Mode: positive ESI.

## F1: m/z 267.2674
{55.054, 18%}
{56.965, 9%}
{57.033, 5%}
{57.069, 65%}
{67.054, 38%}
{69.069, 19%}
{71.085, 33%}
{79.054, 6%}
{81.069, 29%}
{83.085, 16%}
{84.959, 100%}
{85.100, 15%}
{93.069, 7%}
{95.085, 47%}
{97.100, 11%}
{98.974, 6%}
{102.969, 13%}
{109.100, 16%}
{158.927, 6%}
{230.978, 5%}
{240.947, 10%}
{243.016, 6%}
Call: The ion is C18H35O+. Class: Fatty Acyls. Eluted at 0.2 min.
Peak assignments: 109.100: C8H13+ (C10H22O lost) | 97.100: C7H13+ (C11H22O lost) | 95.085: C7H11+ (C11H24O lost) | 93.069: C7H9+ (C11H26O lost) | 85.100: C6H13+ (C12H22O lost) | 83.085: C6H11+ (C12H24O lost) | 81.069: C6H9+ (C12H26O lost) | 79.054: C6H7+ (C12H28O lost) | 71.085: C5H11+ (C13H24O lost) | 69.069: C5H9+ (C13H26O lost) | 67.054: C5H7+ | 57.069: C4H9+ | 57.033: C3H5O+ | 55.054: C4H7+

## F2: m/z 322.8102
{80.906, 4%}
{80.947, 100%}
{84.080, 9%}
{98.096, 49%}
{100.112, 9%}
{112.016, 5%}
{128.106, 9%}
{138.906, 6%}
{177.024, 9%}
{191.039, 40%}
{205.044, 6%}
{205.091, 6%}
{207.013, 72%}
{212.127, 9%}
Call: Small ions: 100.112 C6H14N+, 98.096 C6H12N+, 84.080 C5H10N+. Eluted at 1.0 min.

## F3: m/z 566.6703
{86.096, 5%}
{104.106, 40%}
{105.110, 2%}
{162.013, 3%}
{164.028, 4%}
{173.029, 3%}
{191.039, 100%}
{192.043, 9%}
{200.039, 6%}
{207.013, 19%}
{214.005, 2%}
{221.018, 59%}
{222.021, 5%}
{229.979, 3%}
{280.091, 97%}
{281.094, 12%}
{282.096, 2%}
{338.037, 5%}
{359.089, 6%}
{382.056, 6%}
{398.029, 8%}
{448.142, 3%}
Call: Small ions: 104.106 C5H14NO+, 86.096 C5H12N+. Often a marker: 104.106 (choline); isomers are possible. Eluted at 1.0 min.

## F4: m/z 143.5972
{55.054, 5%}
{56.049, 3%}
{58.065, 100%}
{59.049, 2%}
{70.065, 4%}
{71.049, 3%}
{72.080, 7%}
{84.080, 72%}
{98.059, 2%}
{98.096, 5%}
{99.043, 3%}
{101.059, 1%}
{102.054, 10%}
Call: Unassigned. Eluted at 1.3 min.

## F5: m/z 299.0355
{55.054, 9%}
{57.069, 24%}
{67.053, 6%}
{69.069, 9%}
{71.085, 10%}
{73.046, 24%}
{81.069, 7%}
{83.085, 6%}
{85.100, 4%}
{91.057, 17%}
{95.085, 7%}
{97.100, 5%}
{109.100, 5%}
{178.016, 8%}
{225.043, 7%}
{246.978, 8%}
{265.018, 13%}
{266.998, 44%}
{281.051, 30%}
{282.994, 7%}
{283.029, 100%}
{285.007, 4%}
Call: Likely metal adduct ion. Eluted at 1.4 min.

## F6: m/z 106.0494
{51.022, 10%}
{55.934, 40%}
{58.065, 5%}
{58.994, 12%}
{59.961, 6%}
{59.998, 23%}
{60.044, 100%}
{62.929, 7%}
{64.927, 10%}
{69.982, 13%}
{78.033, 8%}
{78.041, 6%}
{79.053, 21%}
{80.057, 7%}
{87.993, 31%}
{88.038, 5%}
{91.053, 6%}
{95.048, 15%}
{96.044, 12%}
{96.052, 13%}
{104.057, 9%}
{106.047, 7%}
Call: Ion C3H8NO3+, likely [M+H]+ of C3H7NO3; structure open. Eluted at 1.5 min.

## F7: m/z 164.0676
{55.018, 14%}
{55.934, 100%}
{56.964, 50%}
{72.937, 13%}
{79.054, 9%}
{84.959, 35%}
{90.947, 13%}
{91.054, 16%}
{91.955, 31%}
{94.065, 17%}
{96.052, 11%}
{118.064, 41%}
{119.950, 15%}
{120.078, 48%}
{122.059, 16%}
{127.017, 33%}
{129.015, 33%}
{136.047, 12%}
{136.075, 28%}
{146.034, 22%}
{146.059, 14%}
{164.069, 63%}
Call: Precursor loses CO2 to 120.078. Small ions: 122.059 C7H8NO+, 94.065 C6H8N+, 79.054 C6H7+, 55.018 C3H3O+. Eluted at 1.8 min.

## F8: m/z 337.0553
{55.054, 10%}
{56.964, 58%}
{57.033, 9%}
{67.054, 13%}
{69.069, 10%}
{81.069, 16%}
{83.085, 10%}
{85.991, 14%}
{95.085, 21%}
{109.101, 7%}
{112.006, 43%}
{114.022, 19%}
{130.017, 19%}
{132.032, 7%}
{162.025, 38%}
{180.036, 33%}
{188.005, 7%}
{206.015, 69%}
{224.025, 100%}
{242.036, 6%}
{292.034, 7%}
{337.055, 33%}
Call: Small ions: 109.101 C8H13+, 95.085 C7H11+, 83.085 C6H11+, 81.069 C6H9+, 69.069 C5H9+, 67.054 C5H7+, 57.033 C3H5O+, 55.054 C4H7+. Eluted at 1.8 min.

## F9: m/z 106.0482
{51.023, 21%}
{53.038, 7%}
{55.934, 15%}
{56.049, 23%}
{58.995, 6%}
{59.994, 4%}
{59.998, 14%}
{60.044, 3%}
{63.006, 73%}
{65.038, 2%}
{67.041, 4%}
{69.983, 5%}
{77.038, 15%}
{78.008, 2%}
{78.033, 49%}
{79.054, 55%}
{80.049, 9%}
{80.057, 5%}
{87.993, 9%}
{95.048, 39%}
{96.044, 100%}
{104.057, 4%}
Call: Small ions: 56.049 C3H6N+, 53.038 C4H5+. Eluted at 1.8 min.

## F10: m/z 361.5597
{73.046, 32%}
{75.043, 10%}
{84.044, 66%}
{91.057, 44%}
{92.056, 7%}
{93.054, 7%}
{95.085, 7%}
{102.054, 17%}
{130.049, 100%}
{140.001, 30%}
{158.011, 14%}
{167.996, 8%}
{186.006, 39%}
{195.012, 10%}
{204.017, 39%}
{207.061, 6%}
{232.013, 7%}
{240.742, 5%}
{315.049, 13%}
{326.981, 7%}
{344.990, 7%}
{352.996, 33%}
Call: Small ions: 130.049 C5H8NO3+, 102.054 C4H8NO2+, 95.085 C7H11+, 93.054 C3H9O3+, 84.044 C4H6NO+, 75.043 C3H7O2+. Often a marker: 84.044 (glutamate or glutamine fragment); isomers are possible. Eluted at 2.0 min.

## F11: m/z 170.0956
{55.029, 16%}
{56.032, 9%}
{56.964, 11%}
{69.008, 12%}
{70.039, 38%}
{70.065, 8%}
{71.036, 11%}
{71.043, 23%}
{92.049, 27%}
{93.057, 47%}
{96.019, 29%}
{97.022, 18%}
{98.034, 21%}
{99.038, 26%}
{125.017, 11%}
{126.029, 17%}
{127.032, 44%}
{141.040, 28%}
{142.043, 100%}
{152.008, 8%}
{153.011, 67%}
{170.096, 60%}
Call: The ion is C12H12N+. Some main peaks are unassigned, so the spectrum may be mixed. Eluted at 2.2 min.

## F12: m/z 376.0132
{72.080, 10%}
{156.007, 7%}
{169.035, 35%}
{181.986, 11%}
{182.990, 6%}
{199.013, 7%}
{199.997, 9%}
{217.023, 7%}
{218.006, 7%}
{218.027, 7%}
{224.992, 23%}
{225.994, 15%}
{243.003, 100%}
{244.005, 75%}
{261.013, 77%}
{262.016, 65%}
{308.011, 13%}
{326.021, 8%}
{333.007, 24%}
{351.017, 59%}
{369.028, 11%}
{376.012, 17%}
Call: Precursor loses HNCO to 333.007. Small ions: 72.080 C4H10N+. Eluted at 2.3 min.

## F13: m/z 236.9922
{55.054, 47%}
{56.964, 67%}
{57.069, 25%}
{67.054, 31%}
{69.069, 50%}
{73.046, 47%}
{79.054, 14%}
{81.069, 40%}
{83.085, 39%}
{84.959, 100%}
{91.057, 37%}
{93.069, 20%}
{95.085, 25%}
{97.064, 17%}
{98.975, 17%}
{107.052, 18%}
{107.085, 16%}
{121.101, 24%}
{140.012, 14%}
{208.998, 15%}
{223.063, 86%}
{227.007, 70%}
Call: No confident match or formula. Eluted at 2.8 min.

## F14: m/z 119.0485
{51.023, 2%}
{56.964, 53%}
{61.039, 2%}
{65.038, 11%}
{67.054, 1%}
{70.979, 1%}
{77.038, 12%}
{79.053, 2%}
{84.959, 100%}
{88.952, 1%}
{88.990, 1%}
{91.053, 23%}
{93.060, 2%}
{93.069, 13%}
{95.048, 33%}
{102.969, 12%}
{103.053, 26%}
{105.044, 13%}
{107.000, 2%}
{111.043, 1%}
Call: The ion is C8H7O+. Possibly formed in the source. Some main peaks are unassigned, so the spectrum may be mixed. Eluted at 2.9 min.

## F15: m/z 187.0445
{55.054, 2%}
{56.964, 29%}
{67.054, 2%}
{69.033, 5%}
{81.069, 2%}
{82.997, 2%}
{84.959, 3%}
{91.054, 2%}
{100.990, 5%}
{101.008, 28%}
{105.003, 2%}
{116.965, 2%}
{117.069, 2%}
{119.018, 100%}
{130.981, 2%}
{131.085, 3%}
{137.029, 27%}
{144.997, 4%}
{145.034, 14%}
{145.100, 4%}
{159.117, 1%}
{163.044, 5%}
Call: Precursor loses C2H2O to 145.034. Eluted at 2.9 min.

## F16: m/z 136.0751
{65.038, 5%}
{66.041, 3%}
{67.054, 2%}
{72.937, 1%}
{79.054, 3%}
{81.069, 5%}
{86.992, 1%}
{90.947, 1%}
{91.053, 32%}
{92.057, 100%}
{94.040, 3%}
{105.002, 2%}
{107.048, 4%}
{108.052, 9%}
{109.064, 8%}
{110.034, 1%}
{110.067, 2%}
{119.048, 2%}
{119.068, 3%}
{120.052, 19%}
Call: The ion is C8H10NO+. Possibly formed in the source. Some main peaks are unassigned, so the spectrum may be mixed. Eluted at 3.0 min.

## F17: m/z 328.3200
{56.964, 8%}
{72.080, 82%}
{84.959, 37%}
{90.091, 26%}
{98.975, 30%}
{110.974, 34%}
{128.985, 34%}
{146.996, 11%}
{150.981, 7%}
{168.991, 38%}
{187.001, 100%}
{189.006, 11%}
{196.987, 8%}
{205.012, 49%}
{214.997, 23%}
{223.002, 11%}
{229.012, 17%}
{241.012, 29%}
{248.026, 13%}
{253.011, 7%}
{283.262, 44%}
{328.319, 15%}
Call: The ion is C20H42NO2+. This scan alone may not settle the call. Some main peaks are unassigned, so the spectrum may be mixed. Eluted at 3.1 min.

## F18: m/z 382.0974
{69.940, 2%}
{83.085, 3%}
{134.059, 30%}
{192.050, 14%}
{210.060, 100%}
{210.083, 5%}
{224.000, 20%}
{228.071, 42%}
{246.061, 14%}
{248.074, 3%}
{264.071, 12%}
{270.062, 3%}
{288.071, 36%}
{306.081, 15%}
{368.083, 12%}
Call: Unknown. Eluted at 4.5 min.

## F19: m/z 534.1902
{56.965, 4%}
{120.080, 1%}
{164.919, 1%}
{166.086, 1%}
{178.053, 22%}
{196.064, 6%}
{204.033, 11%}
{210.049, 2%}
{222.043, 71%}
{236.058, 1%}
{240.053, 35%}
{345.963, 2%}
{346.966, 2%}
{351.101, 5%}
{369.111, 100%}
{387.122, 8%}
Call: Formula candidates: C27H34Cl2N3O4+ (score 0.09, explains 88%). Eluted at 5.0 min.

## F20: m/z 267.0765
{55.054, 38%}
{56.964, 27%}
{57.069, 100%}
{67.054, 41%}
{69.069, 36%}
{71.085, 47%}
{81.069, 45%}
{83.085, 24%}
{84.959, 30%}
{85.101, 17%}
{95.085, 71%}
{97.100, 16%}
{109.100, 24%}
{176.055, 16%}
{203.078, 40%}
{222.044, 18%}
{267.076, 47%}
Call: Small ions: 109.100 C8H13+, 97.100 C7H13+, 95.085 C7H11+, 85.101 C6H13+, 83.085 C6H11+, 81.069 C6H9+, 71.085 C5H11+, 69.069 C5H9+, 67.054 C5H7+, 57.069 C4H9+, 55.054 C4H7+. Eluted at 5.2 min.

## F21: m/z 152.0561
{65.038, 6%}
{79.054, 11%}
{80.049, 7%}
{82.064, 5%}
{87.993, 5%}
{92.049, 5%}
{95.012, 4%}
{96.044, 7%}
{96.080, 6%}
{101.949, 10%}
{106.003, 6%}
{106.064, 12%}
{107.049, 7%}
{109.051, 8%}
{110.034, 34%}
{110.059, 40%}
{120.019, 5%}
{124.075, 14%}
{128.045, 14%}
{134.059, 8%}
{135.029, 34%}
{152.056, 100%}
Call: The ion is C5H6N5O+. Eluted at 5.2 min.

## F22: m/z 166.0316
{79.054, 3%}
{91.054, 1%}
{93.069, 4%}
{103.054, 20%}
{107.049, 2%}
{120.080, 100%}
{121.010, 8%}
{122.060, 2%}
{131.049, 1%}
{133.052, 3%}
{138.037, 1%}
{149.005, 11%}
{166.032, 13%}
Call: The ion is C8H8NOS+. Possibly formed in the source. Some main peaks are unassigned, so the spectrum may be mixed. Eluted at 5.3 min.

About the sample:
Organism: Homo sapiens
Instrument: Orbitrap Fusion Lumos
Sample metadata: material: plasma (NIST RM 8231 suite); method: C18 HSS T3, positive mode; group: suite 2 material C; extract: cold ethanol protein precipitation
Project: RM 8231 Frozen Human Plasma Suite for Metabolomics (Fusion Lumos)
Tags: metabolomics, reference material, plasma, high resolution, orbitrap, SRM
